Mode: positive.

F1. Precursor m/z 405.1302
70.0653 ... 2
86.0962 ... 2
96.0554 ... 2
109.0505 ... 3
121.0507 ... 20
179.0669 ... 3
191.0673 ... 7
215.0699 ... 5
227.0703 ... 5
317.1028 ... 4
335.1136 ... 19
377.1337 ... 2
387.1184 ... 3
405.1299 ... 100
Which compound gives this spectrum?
Tentative formulas, best first: C20H17N6O4+ (score 0.67, explains 91%). If right, neutral C20H16N6O4, [M+H]+. Under C20H17N6O4+: fragment formulas: 335.1136 C18H15N4O3+, 317.1028 C18H13N4O2+, 227.0703 C14H11O3+, 215.0699 C13H11O3+, 191.0673 C7H7N6O+, 179.0669 C6H7N6O+, 121.0507 C5H5N4+, 109.0505 C4H5N4+, 96.0554 C4H6N3+, 70.0653 C4H8N+. Mass differences fit H2O to 387.1184. RT 123 s.

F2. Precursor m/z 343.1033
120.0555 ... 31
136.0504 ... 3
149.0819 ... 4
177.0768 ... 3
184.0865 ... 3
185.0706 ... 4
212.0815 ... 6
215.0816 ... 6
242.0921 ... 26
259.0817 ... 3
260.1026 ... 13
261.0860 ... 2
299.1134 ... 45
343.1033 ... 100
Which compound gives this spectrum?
Tentative formulas, best first: C16H15N4O5+ (score 0.64, explains 97%). If right, neutral C16H14N4O5, [M+H]+. Under C16H15N4O5+: main product ions: 299.1134 C15H15N4O3+, 261.0860 C13H13N2O4+, 260.1026 C13H14N3O3+, 259.0817 C12H11N4O3+, 242.0921 C13H12N3O2+, 215.0816 C12H11N2O2+, 212.0815 C12H10N3O+, 185.0706 C11H9N2O+, 184.0865 C11H10N3+, 177.0768 C8H9N4O+, 149.0819 C7H9N4+, 136.0504 C6H6N3O+, 120.0555 C6H6N3+. Mass differences fit CO2 to 299.1134. RT 133 s.

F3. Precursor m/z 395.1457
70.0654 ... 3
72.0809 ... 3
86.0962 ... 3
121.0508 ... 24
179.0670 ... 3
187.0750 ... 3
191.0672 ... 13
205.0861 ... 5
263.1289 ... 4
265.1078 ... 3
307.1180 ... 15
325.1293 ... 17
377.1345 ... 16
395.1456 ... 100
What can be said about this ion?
Tentative formulas, best first: C19H19N6O4+ (score 0.65, explains 93%). If right, neutral C19H18N6O4, [M+H]+. Under C19H19N6O4+: main product ions: 377.1345 C19H17N6O3+, 325.1293 C17H17N4O3+, 307.1180 C17H15N4O2+, 265.1078 C15H13N4O+, 263.1289 C16H15N4+, 205.0861 C12H13O3+, 191.0672 C7H7N6O+, 187.0750 C12H11O2+, 179.0670 C6H7N6O+, 121.0508 C5H5N4+, 86.0962 C5H12N+, 72.0809 C4H10N+, 70.0654 C4H8N+. Mass differences fit H2O to 377.1345. RT 121 s.

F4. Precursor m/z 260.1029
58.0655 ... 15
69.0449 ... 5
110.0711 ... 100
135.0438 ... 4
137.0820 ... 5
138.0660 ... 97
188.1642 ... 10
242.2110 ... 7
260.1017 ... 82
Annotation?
Ion formula probably C13H14N3O3+. Estimated probability 0.68. RT 137 s.
Peak formulas, by exact mass: m/z 260.1017 C13H14N3O3+ (precursor) | m/z 138.0660 C6H8N3O+ | m/z 110.0711 C5H8N3+ | m/z 69.0449 C3H5N2+ | m/z 58.0655 C3H8N+

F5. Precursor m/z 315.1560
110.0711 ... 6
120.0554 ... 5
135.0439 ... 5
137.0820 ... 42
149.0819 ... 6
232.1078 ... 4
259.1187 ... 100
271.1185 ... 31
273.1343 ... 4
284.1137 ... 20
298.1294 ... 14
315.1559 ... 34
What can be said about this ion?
Likely formula C15H18N6O2 ([M+H]+, ion C15H19N6O2+). Likely class: Benzodioxoles. Estimated probability 0.84. RT 127 s.
Peak formulas, by exact mass: m/z 315.1559 C15H19N6O2+ (precursor) | m/z 298.1294 C15H16N5O2+ loss of NH3 | m/z 284.1137 C14H14N5O2+ loss of CH5N | m/z 273.1343 C14H17N4O2+ loss of CH2N2 | m/z 271.1185 C14H15N4O2+ loss of CH4N2 | m/z 259.1187 C13H15N4O2+ loss of C2H4N2 | m/z 149.0819 C7H9N4+ | m/z 137.0820 C6H9N4+ | m/z 135.0439 C8H7O2+ | m/z 120.0554 C6H6N3+ | m/z 110.0711 C5H8N3+

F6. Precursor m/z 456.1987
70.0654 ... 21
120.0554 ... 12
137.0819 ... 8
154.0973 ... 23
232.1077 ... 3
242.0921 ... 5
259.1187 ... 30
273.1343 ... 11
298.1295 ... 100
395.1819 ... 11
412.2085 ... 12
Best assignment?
Tentative formulas, best first: C21H26N7O5+ (score 0.38, explains 100%). Mass differences fit CO2 to 412.2085. Small ions: 154.0973 C7H12N3O+, 137.0819 C6H9N4+, 120.0554 C6H6N3+, 70.0654 C4H8N+. RT 150 s.

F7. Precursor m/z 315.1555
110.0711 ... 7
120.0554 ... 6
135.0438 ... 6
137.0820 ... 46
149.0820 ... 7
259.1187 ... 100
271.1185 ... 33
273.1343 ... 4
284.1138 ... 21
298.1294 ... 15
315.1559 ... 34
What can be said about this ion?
Likely formula C15H18N6O2 ([M+H]+, ion C15H19N6O2+). Likely class: Benzodioxoles. Estimated probability 0.84. RT 150 s.
Peak formulas, by exact mass: m/z 315.1559 C15H19N6O2+ (precursor) | m/z 298.1294 C15H16N5O2+ loss of NH3 | m/z 284.1138 C14H14N5O2+ loss of CH5N | m/z 271.1185 C14H15N4O2+ loss of CH4N2 | m/z 259.1187 C13H15N4O2+ loss of C2H4N2 | m/z 149.0820 C7H9N4+ | m/z 137.0820 C6H9N4+ | m/z 135.0438 C8H7O2+ | m/z 120.0554 C6H6N3+ | m/z 110.0711 C5H8N3+

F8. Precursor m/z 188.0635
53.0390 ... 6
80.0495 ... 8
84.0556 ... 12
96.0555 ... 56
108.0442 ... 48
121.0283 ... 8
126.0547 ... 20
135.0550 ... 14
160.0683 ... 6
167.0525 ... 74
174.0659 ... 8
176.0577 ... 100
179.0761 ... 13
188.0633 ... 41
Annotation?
Not annotated. RT 128 s.

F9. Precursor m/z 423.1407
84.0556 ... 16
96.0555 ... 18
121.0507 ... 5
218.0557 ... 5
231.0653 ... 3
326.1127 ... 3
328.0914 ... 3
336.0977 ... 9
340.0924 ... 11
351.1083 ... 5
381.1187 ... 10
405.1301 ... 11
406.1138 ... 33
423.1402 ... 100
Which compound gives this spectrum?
Ion formula probably C20H19N6O5+. Estimated probability 0.51. RT 120 s.
Peak formulas, by exact mass: m/z 423.1402 C20H19N6O5+ (precursor) | m/z 406.1138 C20H16N5O5+ loss of NH3 | m/z 405.1301 C20H17N6O4+ loss of H2O | m/z 381.1187 C19H17N4O5+ loss of CH2N2 | m/z 351.1083 C18H15N4O4+ loss of C2H4N2O | m/z 340.0924 C17H14N3O5+ loss of C3H5N3 | m/z 336.0977 C18H14N3O4+ loss of C2H5N3O | m/z 326.1127 C17H16N3O4+ loss of C3H3N3O | m/z 231.0653 C13H11O4+ | m/z 218.0557 C10H8N3O3+ | m/z 121.0507 C5H5N4+ | m/z 96.0555 C4H6N3+ | m/z 84.0556 C3H6N3+

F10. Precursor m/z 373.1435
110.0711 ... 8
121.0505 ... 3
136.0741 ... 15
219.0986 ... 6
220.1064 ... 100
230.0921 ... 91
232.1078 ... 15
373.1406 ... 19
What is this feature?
Tentative formulas, best first: C17H21N6O2S+ (score 0.23, explains 100%). Small ions: 110.0711 C5H8N3+. RT 120 s.

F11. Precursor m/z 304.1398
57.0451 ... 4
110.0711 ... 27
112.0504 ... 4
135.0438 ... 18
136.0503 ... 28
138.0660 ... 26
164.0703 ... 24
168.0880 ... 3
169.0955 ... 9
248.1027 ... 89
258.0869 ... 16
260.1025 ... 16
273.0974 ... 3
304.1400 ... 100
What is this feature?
Likely formula C14H17N5O3 ([M+H]+, ion C14H18N5O3+). Estimated probability 0.70. RT 151 s.
Peak formulas, by exact mass: m/z 304.1400 C14H18N5O3+ (precursor) | m/z 260.1025 C13H14N3O3+ loss of CH4N2 | m/z 258.0869 C13H12N3O3+ loss of CH6N2 | m/z 248.1027 C12H14N3O3+ loss of C2H4N2 | m/z 169.0955 C6H11N5O+• | m/z 164.0703 C9H10NO2+ | m/z 138.0660 C6H8N3O+ | m/z 136.0503 C6H6N3O+ | m/z 135.0438 C8H7O2+ | m/z 112.0504 C4H6N3O+ | m/z 110.0711 C5H8N3+ | m/z 57.0451 C2H5N2+

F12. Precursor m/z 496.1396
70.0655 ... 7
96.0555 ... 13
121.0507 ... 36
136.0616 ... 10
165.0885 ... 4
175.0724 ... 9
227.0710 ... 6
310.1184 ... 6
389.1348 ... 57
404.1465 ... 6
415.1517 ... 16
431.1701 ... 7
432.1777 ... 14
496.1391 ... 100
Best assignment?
Small ions: 136.0616 C5H6N5+, 121.0507 C5H5N4+, 96.0555 C4H6N3+, 70.0655 C4H8N+. RT 130 s.

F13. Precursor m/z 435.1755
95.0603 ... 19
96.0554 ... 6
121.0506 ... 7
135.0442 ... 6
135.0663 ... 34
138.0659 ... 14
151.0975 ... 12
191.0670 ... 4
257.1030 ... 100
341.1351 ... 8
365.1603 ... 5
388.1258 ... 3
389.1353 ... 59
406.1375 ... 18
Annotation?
Small ions: 151.0975 C7H11N4+, 138.0659 C6H8N3O+, 135.0663 C6H7N4+, 121.0506 C5H5N4+, 96.0554 C4H6N3+, 95.0603 C5H7N2+. RT 149 s.

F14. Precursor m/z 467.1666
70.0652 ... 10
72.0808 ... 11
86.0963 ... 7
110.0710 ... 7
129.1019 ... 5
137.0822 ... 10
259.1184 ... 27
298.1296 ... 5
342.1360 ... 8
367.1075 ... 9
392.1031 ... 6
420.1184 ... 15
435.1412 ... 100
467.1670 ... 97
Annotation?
Tentative formulas, best first: C22H23N6O6+ (score 0.23, explains 83%). Mass differences fit CH4O to 435.1412. Small ions: 137.0822 C6H9N4+, 129.1019 C6H13N2O+, 110.0710 C5H8N3+, 86.0963 C5H12N+, 72.0808 C4H10N+, 70.0652 C4H8N+. RT 141 s.

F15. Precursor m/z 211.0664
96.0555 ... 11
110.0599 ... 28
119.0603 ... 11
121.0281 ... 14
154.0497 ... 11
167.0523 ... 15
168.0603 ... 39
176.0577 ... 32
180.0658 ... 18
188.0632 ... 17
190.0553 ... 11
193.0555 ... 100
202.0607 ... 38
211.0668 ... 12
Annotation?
Mass differences fit H2O to 193.0555, HNCO to 168.0603. Small ions: 119.0603 C7H7N2+, 110.0599 C6H8NO+, 96.0555 C4H6N3+. RT 128 s.

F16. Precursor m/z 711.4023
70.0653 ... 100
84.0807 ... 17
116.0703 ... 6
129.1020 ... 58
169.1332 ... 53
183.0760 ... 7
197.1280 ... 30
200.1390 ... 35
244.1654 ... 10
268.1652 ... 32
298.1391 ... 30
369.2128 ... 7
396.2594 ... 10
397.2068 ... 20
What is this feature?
Ion formula probably C30H56N8NaO10+. Another ion of the same compound would help confirm this. Estimated probability 0.50. RT 133 s.
Peak formulas, by exact mass: m/z 268.1652 C13H22N3O3+ | m/z 244.1654 C11H22N3O3+ | m/z 200.1390 C9H18N3O2+ | m/z 197.1280 C10H17N2O2+ | m/z 183.0760 C8H11N2O3+ | m/z 169.1332 C9H17N2O+ | m/z 129.1020 C6H13N2O+ | m/z 116.0703 C5H10NO2+ | m/z 84.0807 C5H10N+ | m/z 70.0653 C4H8N+

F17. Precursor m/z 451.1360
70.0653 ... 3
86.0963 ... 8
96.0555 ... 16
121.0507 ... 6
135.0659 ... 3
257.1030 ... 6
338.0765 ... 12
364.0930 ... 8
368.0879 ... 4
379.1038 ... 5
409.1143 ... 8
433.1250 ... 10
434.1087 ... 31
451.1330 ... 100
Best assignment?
Tentative formulas, best first: C21H19N6O6+ (score 0.83, explains 90%). If right, neutral C21H18N6O6, [M+H]+. Under C21H19N6O6+: assigned ions: 434.1087 C21H16N5O6+, 433.1250 C21H17N6O5+, 409.1143 C20H17N4O6+, 379.1038 C19H15N4O5+, 368.0879 C18H14N3O6+, 364.0930 C19H14N3O5+, 338.0765 C17H12N3O5+, 257.1030 C13H13N4O2+, 121.0507 C5H5N4+, 96.0555 C4H6N3+, 70.0653 C4H8N+. Mass differences fit NH3 to 434.1087, H2O to 433.1250. RT 140 s.

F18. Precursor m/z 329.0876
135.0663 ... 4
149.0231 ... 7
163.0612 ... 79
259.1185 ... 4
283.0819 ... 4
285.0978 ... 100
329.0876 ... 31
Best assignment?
Ion formula probably C15H13N4O5+. Estimated probability 0.73. RT 149 s.
Peak formulas, by exact mass: m/z 329.0876 C15H13N4O5+ (precursor) | m/z 285.0978 C14H13N4O3+ loss of CO2 | m/z 283.0819 C14H11N4O3+ loss of CH2O2 | m/z 163.0612 C7H7N4O+ | m/z 149.0231 C8H5O3+

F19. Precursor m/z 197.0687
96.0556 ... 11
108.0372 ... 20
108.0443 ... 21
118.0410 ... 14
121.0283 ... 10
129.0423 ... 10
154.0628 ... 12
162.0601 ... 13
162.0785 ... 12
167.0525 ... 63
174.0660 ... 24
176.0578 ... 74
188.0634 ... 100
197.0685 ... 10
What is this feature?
Mass differences fit HNCO to 154.0628. Small ions: 108.0443 C6H6NO+, 96.0556 C4H6N3+. RT 132 s.

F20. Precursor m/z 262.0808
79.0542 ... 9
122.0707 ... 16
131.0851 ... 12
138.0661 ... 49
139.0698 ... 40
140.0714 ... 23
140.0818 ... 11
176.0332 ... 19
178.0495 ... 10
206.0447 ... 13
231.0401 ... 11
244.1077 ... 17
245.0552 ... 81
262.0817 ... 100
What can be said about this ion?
Probably not a sample metabolite as such: calcium adduct ion, CaC6H19N2O5Na+. Estimated probability 0.52. RT 148 s.

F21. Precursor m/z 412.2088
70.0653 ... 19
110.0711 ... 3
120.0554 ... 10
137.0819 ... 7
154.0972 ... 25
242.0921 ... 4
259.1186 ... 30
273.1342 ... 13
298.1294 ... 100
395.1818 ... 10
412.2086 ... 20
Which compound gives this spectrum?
Ion formula probably C20H26N7O3+. Estimated probability 0.76. RT 151 s.
Peak formulas, by exact mass: m/z 412.2086 C20H26N7O3+ (precursor) | m/z 395.1818 C20H23N6O3+ loss of NH3 | m/z 298.1294 C15H16N5O2+ | m/z 273.1342 C14H17N4O2+ | m/z 259.1186 C13H15N4O2+ | m/z 154.0972 C7H12N3O+ | m/z 137.0819 C6H9N4+ | m/z 120.0554 C6H6N3+ | m/z 70.0653 C4H8N+

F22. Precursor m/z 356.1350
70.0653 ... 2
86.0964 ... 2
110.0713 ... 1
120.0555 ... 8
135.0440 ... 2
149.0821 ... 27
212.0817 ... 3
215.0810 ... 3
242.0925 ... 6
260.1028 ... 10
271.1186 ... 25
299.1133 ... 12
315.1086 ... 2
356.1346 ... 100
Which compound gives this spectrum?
Tentative formulas, best first: C17H18N5O4+ (score 0.57, explains 94%). If right, neutral C17H17N5O4, [M+H]+. Under C17H18N5O4+: peaks explained: 315.1086 C15H15N4O4+, 299.1133 C15H15N4O3+, 271.1186 C14H15N4O2+, 260.1028 C13H14N3O3+, 242.0925 C13H12N3O2+, 215.0810 C12H11N2O2+, 212.0817 C12H10N3O+, 149.0821 C7H9N4+, 135.0440 C8H7O2+, 120.0555 C6H6N3+, 110.0713 C5H8N3+, 86.0964 C5H12N+, 70.0653 C4H8N+. RT 147 s.

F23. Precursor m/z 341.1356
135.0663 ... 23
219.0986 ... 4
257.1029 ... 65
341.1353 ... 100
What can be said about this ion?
Likely formula C16H16N6O3 ([M+H]+, ion C16H17N6O3+). Estimated probability 0.74. RT 144 s.
Peak formulas, by exact mass: m/z 341.1353 C16H17N6O3+ (precursor) | m/z 257.1029 C13H13N4O2+ loss of C3H4N2O | m/z 219.0986 C9H11N6O+ | m/z 135.0663 C6H7N4+
Chance of each structure for C16H16N6O3 [M+H]+: clathridimine, CN1C(=N)NC(=Nc2nc(Cc3ccc4c(c3)OCO4)cn2C)C1=O (0.14) | Cc1noc(CNc2ncc(Cc3ccc4c(c3)OCO4)c(N)n2)n1 (in silico) (0.05) | none of these (0.81)

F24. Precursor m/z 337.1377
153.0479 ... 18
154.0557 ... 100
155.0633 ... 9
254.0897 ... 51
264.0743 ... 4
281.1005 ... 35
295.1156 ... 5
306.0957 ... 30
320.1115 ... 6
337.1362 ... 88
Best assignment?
Composition C15H18N6NaO2+; not identified further. Another ion of the same compound would help confirm this. RT 127 s.

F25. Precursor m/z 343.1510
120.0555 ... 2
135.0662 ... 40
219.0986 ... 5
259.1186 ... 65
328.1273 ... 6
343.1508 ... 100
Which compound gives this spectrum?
Tentative formulas, best first: C16H19N6O3+ (score 0.47, explains 97%). Small ions: 135.0662 C6H7N4+. RT 147 s.

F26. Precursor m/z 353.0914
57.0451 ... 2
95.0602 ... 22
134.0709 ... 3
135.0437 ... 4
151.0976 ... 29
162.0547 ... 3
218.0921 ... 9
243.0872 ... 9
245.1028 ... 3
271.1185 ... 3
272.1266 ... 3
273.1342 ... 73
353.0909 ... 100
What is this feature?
Tentative formulas, best first: C14H17N4O5S+ (score 0.52, explains 94%). If right, neutral C14H16N4O5S, [M+H]+. Under C14H17N4O5S+: peaks explained: 273.1342 C14H17N4O2+, 271.1185 C14H15N4O2+, 245.1028 C12H13N4O2+, 243.0872 C12H11N4O2+, 218.0921 C11H12N3O2+, 151.0976 C7H11N4+, 135.0437 C8H7O2+, 95.0602 C5H7N2+. Mass differences fit SO3 to 273.1342. RT 144 s.

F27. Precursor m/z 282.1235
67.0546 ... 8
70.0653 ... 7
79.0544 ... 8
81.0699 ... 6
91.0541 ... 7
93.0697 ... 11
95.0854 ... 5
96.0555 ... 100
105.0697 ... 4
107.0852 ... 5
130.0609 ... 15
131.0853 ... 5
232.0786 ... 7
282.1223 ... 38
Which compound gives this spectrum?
Tentative formulas, best first: C16H16N3O2+ (score 0.69, explains 89%). If right, neutral C16H15N3O2, [M+H]+. Under C16H16N3O2+: assigned ions: 131.0853 C10H11+, 130.0609 C4H8N3O2+, 107.0852 C8H11+, 105.0697 C8H9+, 96.0555 C4H6N3+, 95.0854 C7H11+, 93.0697 C7H9+, 91.0541 C7H7+, 81.0699 C6H9+, 79.0544 C6H7+, 70.0653 C4H8N+, 67.0546 C5H7+. RT 136 s.

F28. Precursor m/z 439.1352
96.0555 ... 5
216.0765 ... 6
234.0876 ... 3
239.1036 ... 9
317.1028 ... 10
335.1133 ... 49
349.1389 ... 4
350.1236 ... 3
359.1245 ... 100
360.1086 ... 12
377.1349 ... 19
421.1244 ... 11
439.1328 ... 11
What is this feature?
Tentative formulas, best first: C20H19N6O6+ (score 0.20, explains 91%). Mass differences fit H2O to 421.1244. Small ions: 96.0555 C4H6N3+. RT 124 s.

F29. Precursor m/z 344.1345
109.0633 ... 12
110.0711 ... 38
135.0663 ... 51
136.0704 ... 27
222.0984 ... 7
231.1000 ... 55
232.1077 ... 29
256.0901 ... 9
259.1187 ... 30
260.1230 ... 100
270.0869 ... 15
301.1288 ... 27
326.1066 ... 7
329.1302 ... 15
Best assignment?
Mass differences fit HNCO to 301.1288. Small ions: 135.0663 C6H7N4+, 110.0711 C5H8N3+. RT 149 s.

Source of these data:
Source given for the study: environmental samples
Mass spectrometer: Q Exactive
Run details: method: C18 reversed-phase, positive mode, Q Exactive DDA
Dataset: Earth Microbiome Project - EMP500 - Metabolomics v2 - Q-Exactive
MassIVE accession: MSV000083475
